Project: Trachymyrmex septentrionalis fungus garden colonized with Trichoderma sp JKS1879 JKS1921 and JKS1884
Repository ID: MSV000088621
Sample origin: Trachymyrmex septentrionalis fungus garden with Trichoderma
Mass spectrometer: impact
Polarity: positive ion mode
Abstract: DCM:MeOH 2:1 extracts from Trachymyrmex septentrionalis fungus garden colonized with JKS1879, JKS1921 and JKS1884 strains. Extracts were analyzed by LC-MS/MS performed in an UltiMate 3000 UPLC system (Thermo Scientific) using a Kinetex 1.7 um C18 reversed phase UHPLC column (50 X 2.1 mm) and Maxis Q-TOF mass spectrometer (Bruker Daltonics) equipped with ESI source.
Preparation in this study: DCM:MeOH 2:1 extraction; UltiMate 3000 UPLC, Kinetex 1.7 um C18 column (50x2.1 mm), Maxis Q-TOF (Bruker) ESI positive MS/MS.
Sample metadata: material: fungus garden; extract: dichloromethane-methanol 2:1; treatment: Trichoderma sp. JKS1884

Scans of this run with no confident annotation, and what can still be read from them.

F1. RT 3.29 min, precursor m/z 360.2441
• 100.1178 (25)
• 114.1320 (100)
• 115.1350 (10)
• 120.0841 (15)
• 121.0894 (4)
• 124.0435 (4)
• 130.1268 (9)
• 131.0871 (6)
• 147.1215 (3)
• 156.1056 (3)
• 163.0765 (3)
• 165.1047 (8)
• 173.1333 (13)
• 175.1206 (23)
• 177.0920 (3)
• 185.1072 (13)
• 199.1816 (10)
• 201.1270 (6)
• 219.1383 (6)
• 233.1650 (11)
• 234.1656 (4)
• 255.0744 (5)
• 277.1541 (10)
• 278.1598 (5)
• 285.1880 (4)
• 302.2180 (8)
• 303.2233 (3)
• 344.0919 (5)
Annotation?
By mass alone: 173.1333 C13H17+, 131.0871 C10H11+. No confident formula. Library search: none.

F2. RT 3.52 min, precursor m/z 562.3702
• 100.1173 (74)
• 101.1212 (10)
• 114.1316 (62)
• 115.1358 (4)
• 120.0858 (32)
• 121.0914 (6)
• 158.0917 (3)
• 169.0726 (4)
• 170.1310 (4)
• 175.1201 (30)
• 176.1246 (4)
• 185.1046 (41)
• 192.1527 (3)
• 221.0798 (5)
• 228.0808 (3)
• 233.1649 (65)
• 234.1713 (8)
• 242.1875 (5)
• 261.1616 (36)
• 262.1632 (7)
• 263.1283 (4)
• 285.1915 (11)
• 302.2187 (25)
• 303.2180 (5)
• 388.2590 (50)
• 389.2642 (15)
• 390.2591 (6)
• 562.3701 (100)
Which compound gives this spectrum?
Best ion formula, uncertain: C28H48N7O5+.
Peak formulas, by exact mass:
- m/z 169.0726 C6H9N4O2+
- m/z 175.1201 C6H15N4O2+
- m/z 185.1046 C7H13N4O2+
- m/z 221.0798 C8H9N6O2+
- m/z 228.0808 C17H10N+
- m/z 242.1875 C12H24N3O2+
- m/z 261.1616 C15H21N2O2+
- m/z 302.2187 C13H28N5O3+
- m/z 390.2591 C25H32N3O+ (loss of C3H16N4O4)
- m/z 562.3701 precursor

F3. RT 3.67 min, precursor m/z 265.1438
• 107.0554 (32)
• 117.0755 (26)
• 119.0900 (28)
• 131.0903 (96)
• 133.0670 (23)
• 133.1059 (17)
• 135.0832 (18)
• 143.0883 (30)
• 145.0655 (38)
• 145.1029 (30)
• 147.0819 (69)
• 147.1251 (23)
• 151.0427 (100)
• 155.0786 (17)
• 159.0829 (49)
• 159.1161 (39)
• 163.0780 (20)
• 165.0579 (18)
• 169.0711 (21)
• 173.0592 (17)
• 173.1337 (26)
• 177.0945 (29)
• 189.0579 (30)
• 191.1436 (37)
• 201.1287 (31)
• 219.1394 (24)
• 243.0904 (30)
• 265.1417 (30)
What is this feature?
Composition C15H21O4+; not identified further. A better scan would help confirm this. Much of the strong signal is not assigned to this ion.

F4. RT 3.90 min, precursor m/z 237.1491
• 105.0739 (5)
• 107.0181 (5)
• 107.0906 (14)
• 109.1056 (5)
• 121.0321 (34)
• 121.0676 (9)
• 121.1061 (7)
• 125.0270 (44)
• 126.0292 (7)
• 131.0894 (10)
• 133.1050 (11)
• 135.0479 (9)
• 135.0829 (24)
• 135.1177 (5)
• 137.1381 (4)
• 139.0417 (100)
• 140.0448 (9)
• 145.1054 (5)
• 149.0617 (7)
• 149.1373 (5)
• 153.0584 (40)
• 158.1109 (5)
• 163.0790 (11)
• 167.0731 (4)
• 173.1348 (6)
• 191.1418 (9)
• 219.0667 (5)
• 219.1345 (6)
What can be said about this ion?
Best ion formula, uncertain: C14H21O3+. Another ion of the same compound would help confirm this. Much of the strong signal is not assigned to this ion.

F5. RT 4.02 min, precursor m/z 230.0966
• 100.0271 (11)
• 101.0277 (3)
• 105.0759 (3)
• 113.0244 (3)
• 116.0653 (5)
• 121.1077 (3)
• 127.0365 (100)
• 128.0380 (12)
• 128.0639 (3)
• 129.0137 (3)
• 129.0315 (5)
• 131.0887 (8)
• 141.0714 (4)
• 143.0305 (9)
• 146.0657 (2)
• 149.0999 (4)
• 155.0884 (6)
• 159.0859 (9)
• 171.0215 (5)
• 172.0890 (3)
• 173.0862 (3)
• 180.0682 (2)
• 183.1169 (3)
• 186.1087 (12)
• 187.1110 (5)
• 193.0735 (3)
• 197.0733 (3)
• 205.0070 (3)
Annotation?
Best ion formula, uncertain: C9H16N3O2S+.

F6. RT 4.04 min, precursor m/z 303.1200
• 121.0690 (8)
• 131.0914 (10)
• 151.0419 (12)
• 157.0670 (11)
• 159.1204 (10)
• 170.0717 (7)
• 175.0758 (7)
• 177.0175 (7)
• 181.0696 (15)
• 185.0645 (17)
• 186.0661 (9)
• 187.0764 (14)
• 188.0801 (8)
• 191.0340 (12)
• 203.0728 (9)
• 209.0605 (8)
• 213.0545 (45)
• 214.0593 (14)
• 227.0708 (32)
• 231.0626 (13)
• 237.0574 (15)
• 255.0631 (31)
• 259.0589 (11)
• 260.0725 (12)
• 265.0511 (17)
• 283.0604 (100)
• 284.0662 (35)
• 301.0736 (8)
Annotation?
Best ion formula, uncertain: C15H20NaO5+. A better scan would help confirm this. Much of the strong signal is not assigned to this ion.

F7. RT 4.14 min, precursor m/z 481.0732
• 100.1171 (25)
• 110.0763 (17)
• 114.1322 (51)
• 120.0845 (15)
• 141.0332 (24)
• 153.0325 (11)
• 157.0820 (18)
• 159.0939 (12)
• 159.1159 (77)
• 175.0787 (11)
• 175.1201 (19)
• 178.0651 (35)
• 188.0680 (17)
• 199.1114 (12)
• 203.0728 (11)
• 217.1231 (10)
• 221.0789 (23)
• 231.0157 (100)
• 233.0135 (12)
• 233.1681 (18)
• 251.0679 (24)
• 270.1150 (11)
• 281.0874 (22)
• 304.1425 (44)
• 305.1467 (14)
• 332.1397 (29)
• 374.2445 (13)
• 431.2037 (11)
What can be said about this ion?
Best ion formula, uncertain: C20H21N2O8S2+. A better scan would help confirm this.

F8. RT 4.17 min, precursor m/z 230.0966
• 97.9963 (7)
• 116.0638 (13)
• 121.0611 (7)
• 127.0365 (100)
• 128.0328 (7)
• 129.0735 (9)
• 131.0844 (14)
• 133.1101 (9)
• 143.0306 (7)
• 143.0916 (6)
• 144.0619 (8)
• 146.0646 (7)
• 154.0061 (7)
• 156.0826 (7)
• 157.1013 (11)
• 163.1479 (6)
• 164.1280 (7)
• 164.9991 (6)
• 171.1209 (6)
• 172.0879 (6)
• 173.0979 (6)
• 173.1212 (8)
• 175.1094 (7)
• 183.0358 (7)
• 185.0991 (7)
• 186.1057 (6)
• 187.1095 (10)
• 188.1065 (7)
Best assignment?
Best ion formula, uncertain: C9H16N3O2S+. A better scan would help confirm this.

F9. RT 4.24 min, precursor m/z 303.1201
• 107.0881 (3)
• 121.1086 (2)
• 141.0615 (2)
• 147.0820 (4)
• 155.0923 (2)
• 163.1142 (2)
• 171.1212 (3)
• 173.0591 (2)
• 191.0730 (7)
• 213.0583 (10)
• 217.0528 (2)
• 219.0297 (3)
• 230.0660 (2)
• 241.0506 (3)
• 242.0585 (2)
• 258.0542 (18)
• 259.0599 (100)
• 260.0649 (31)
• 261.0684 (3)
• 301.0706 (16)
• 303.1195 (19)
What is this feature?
Best ion formula, uncertain: C15H20NaO5+. A better scan would help confirm this.
Peak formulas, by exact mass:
- m/z 147.0820 C10H11O+ (loss of C5H9NaO4)
- m/z 259.0599 C12H12NaO5+ (loss of C3H8)
- m/z 303.1195 precursor

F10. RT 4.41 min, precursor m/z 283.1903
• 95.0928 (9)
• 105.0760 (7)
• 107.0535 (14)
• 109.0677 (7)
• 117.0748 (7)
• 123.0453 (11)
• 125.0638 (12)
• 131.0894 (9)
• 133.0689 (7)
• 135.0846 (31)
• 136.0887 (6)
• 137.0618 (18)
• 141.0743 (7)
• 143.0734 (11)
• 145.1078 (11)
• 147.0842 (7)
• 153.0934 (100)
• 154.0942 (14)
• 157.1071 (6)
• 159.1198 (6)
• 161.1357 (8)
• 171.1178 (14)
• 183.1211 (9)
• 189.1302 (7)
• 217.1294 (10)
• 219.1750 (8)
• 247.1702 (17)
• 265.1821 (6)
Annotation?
Composition C16H27O4+; not identified further. Much of the strong signal is not assigned to this ion.

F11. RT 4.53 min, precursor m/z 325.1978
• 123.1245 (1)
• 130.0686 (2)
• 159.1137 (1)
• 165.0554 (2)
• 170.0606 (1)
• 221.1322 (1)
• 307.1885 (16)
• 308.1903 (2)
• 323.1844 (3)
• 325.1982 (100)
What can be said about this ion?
Ion C16H30NaO5+, likely [M+Na]+ of C16H30O5; structure open.
Candidates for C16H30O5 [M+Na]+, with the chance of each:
- Gemcabene, CC(C)(CCCCOCCCCC(C)(C)C(=O)O)C(=O)O 41%
- other 59%
Peak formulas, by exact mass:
- m/z 307.1885 C16H28NaO4+ (loss of H2O)
- m/z 325.1982 precursor

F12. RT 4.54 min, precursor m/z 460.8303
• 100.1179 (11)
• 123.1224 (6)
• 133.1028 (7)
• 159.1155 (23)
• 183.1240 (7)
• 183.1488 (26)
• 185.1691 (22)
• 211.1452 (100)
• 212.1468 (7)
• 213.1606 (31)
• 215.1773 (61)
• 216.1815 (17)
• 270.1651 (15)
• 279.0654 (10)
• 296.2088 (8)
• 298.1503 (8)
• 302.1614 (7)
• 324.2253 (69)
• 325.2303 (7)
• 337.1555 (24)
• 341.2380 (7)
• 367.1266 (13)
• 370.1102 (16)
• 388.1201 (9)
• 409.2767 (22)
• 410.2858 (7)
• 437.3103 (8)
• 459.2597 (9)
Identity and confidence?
By mass alone: 133.1028 C10H13+. No confident formula. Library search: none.

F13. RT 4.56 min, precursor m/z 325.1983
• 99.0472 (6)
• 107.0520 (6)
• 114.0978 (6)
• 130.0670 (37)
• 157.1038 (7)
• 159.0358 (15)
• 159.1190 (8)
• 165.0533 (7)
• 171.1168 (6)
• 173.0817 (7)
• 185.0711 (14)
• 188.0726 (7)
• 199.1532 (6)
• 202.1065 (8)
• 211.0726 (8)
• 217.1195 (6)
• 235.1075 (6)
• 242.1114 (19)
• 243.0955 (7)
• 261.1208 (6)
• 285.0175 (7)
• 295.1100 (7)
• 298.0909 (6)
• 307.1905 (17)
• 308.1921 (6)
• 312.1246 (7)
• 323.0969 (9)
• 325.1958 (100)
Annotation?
Precursor loses H2O to 307.1905. No confident formula. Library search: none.

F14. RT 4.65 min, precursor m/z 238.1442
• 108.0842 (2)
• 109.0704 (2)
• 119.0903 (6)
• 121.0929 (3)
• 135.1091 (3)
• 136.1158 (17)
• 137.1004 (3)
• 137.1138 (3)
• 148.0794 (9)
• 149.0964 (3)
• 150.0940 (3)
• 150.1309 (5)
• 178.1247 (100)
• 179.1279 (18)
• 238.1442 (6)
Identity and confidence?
Ion C13H20NO3+, likely [M+H]+ of C13H19NO3; structure open. A better scan would help confirm this.
Peak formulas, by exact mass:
- m/z 178.1247 C11H16NO+ (loss of C2H4O2)
- m/z 238.1442 precursor

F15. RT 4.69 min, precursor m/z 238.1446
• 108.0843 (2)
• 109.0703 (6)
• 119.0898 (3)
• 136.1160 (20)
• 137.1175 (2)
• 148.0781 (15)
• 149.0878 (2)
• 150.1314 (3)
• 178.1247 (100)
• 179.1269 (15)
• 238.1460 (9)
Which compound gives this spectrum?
Ion C13H20NO3+, likely [M+H]+ of C13H19NO3; structure open. A better scan would help confirm this.
Peak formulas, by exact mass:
- m/z 178.1247 C11H16NO+ (loss of C2H4O2)
- m/z 238.1460 precursor

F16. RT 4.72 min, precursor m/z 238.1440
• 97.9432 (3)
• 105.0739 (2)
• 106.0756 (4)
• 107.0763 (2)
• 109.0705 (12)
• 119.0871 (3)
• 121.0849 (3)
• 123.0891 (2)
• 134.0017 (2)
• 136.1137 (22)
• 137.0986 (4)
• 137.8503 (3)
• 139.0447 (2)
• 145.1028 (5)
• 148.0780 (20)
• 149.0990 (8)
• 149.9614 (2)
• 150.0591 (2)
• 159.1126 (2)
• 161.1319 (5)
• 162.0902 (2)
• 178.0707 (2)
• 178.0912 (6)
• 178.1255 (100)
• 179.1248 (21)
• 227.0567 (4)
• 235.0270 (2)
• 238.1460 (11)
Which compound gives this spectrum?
Composition C13H20NO3+; not identified further. A better scan would help confirm this. Much of the strong signal is not assigned to this ion.

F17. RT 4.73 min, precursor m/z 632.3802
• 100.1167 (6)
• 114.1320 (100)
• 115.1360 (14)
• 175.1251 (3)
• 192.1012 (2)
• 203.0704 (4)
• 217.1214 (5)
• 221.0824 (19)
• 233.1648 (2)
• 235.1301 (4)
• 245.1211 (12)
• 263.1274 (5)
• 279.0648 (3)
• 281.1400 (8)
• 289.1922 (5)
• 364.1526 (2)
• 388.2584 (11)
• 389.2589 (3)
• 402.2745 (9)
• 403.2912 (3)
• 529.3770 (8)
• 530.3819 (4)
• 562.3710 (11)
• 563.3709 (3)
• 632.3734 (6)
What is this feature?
Ion C36H50N5O5+, likely [M+H]+ of C36H49N5O5; structure open. Much of the strong signal is not assigned to this ion.

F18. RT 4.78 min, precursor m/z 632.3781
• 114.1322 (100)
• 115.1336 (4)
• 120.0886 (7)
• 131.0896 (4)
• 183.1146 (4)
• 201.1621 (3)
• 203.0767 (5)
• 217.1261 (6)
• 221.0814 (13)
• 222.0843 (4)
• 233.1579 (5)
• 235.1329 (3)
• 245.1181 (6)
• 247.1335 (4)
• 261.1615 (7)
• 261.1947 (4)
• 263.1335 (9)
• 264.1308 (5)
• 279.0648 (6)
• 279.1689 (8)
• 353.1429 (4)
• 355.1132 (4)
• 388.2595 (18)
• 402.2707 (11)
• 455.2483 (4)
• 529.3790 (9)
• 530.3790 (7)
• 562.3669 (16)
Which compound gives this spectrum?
Ion C36H50N5O5+, likely [M+H]+ of C36H49N5O5; structure open.

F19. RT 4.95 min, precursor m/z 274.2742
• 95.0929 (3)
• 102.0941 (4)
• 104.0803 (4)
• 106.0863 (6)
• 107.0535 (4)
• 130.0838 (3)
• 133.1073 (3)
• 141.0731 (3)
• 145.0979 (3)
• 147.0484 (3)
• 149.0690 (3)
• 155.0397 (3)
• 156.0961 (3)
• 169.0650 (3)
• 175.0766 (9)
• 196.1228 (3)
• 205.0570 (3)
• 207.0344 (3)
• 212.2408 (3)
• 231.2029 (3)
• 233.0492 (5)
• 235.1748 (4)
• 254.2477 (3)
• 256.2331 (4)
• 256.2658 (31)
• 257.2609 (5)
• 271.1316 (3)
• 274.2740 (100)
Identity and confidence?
Composition C16H36NO2+; not identified further.
